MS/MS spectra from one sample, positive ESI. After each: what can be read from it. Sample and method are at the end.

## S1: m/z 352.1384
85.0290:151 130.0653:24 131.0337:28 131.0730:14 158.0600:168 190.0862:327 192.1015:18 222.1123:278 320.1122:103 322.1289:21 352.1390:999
Ion formula probably C17H22NO7+. (p = 0.53). It comes off at 2.8 min.
Annotated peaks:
- 352.1390: C17H22NO7+ precursor
- 322.1289: C16H20NO6+ (loss of CH2O)
- 320.1122: C16H18NO6+ (loss of CH4O)
- 222.1123: C12H16NO3+
- 192.1015: C11H14NO2+
- 190.0862: C11H12NO2+
- 158.0600: C10H8NO+
- 131.0337: C5H7O4+
- 130.0653: C9H8N+
- 85.0290: C4H5O2+

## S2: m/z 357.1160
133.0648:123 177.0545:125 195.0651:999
Likely formula C16H20O9 ([M+H]+, ion C16H21O9+). (p = 0.79). It comes off at 2.9 min.
Annotated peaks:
- 195.0651: C10H11O4+
- 177.0545: C10H9O3+
- 133.0648: C9H9O+
Chance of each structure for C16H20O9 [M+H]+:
- 26% Gentiopicroside, C=CC1C2=CCOC(=O)C2=COC1OC1OC(CO)C(O)C(O)C1O
- 4% Feruloyl Hexoside, COc1cc(C=CC(=O)OC2OC(CO)C(O)C(O)C2O)ccc1O
- 70% none of these

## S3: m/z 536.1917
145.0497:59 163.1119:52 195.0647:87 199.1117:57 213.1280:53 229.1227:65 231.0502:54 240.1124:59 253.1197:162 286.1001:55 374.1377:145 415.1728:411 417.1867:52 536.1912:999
Likely formula C24H35NO9S ([M+Na]+, ion C24H35NNaO9S+). Another ion of the same compound would help confirm this. (p = 0.73). It comes off at 2.9 min.
Annotated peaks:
- 536.1912: C24H35NNaO9S+ precursor
- 415.1728: C21H28NaO7+
- 253.1197: C15H18NaO2+
- 240.1124: C14H17NaO2+•
- 231.0502: C9H11O7+
- 199.1117: C14H15O+
- 195.0647: C10H11O4+
- 163.1119: C11H15O+
- 145.0497: C6H9O4+

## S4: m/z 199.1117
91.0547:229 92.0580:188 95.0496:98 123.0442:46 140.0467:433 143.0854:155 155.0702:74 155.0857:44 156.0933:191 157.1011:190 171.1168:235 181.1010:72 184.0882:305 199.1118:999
Composition C14H15O+; not identified further. May be an in-source fragment. (p = 1.00). It comes off at 3.1 min.
Annotated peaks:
- 199.1118: C14H15O+ precursor
- 184.0882: C13H12O+•
- 181.1010: C14H13+ (loss of H2O)
- 171.1168: C13H15+ (loss of CO)
- 157.1011: C12H13+ (loss of C2H2O)
- 156.0933: C12H12+•
- 155.0857: C12H11+ (loss of C2H4O)
- 143.0854: C11H11+ (loss of C3H4O)
- 95.0496: C6H7O+
- 91.0547: C7H7+

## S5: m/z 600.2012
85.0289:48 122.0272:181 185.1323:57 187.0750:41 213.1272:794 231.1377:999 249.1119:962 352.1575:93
Formula candidates: C29H34N3O9S+ (100% of fragment height). It comes off at 3.1 min.

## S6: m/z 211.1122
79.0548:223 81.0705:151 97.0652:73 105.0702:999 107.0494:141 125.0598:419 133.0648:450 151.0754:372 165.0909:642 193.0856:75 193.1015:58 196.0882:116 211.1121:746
Losses from the precursor: C6H6 to 133.0648. By mass alone: 107.0494 C7H7O+, 105.0702 C8H9+, 79.0548 C6H7+. It comes off at 3.1 min.

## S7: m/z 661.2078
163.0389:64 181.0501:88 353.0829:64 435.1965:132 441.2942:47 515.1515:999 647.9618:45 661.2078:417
Losses from the precursor: C6H10O4 to 515.1515. Formula candidates: C40H29N4O6+ (78% of fragment height). It comes off at 3.4 min.

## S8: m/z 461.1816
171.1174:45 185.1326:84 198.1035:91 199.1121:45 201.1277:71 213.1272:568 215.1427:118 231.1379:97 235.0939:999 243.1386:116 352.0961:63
Ion formula probably C24H29O9+. Another ion of the same compound would help confirm this. Some main peaks are unassigned, so the spectrum may be mixed. It comes off at 3.4 min.

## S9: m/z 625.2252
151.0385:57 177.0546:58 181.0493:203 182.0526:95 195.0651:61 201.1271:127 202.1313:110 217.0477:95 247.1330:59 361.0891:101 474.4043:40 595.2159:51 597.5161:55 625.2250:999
Likely formula C31H38O12 ([M+Na]+, ion C31H38NaO12+). This scan alone may not settle the call. (p = 0.84). It comes off at 3.5 min.
Annotated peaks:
- 625.2250: C31H38NaO12+ precursor
- 595.2159: C30H36NaO11+ (loss of CH2O)
- 361.0891: C16H18NaO8+
- 247.1330: C15H19O3+
- 217.0477: C10H10NaO4+
- 201.1271: C14H17O+
- 195.0651: C10H11O4+
- 181.0493: C9H9O4+
- 177.0546: C10H9O3+
- 151.0385: C8H7O3+

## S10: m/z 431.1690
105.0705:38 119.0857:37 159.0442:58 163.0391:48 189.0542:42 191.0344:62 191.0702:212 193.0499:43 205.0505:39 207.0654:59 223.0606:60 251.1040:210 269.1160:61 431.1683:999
Losses from the precursor: C6H10O5 to 269.1160. By mass alone: 119.0857 C9H11+, 105.0705 C8H9+. It comes off at 3.7 min.

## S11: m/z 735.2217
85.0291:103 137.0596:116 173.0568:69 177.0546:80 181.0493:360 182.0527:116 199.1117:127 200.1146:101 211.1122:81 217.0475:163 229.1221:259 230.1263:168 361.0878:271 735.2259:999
By mass alone: 85.0291 C4H5O2+. It comes off at 3.7 min.

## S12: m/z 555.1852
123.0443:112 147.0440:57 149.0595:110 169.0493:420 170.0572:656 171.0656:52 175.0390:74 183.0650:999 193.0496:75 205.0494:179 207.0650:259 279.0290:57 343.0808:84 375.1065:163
Formula candidates: C29H31O11+ (94% of fragment height). Top candidate: [M+H]+ of C29H30O11. Assuming C29H31O11+: peaks explained: 343.0808 C18H15O7+, 207.0650 C11H11O4+, 205.0494 C11H9O4+, 193.0496 C10H9O4+, 183.0650 C9H11O4+, 175.0390 C10H7O3+, 171.0656 C8H11O4+, 169.0493 C8H9O4+, 149.0595 C9H9O2+, 147.0440 C9H7O2+, 123.0443 C7H7O2+. It comes off at 4.4 min.

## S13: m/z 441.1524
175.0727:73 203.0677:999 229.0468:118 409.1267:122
Ion formula probably C22H26NaO8+. This scan alone may not settle the call. (p = 0.59). It comes off at 4.8 min.
Annotated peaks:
- 409.1267: C21H22NaO7+ (loss of CH4O)
- 229.0468: C11H10NaO4+
- 203.0677: C10H12NaO3+
- 175.0727: C9H12NaO2+

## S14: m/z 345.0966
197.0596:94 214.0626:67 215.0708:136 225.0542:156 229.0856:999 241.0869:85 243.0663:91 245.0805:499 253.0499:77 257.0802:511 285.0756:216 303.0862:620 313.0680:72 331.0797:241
Likely formula C18H16O7 ([M+H]+, ion C18H17O7+). (p = 0.90). It comes off at 4.9 min.
Annotated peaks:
- 303.0862: C16H15O6+ (loss of C2H2O)
- 285.0756: C16H13O5+ (loss of C2H4O2)
- 257.0802: C15H13O4+ (loss of C3H4O3)
- 253.0499: C15H9O4+ (loss of C3H8O3)
- 245.0805: C14H13O4+
- 243.0663: C14H11O4+
- 241.0869: C15H13O3+
- 229.0856: C14H13O3+
- 225.0542: C14H9O3+
- 215.0708: C13H11O3+
- 197.0596: C13H9O2+
Chance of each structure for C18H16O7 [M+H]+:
- 10% Trypacidin, COC(=O)C1=CC(=O)C=C(OC)C12Oc1cc(C)cc(OC)c1C2=O
- 5% COC(=O)C12Oc3cc(C)cc(O)c3C(=O)C1=CC=CC2OC(C)=O
- 3% COC(=O)c1c(O)cc2c(c1C)Oc1cc(OC)cc(C)c1C(=O)O2 (in silico)
- 82% none of these

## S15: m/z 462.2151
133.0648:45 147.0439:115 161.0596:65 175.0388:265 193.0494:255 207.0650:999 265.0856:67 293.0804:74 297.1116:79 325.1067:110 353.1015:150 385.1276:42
Formula candidates: C23H33N3O5P+ (77% of fragment height). It comes off at 5.0 min.

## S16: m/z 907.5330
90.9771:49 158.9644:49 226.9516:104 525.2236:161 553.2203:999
Ion formula probably C55H72N4NaO6+. (p = 0.63). It comes off at 13.4 min.
Annotated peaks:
- 553.2203: C33H30N4NaO3+
Chance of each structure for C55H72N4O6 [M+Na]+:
- 30% Pheophytin-b, C=Cc1c(C)c2cc3nc(c4c5[nH]c(cc6nc(cc1[nH]2)C(C=O)=C6CC)c(C)c5C(=O)C4C(=O)OC)C(CCC(=O)OCC=C(C)CCCC(C)CCCC(C)CCCC(C)C)C3C
- 70% none of these

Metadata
Species: Stachytarpheta cayennensis
Mass spectrometer: Q Exactive
This injection: material: plant; method: C18 reverse phase, positive mode, Q Exactive; extract: methanol-water (4:1); latitude and longitude as deposited: 21.63 N, 158.05 W
Study: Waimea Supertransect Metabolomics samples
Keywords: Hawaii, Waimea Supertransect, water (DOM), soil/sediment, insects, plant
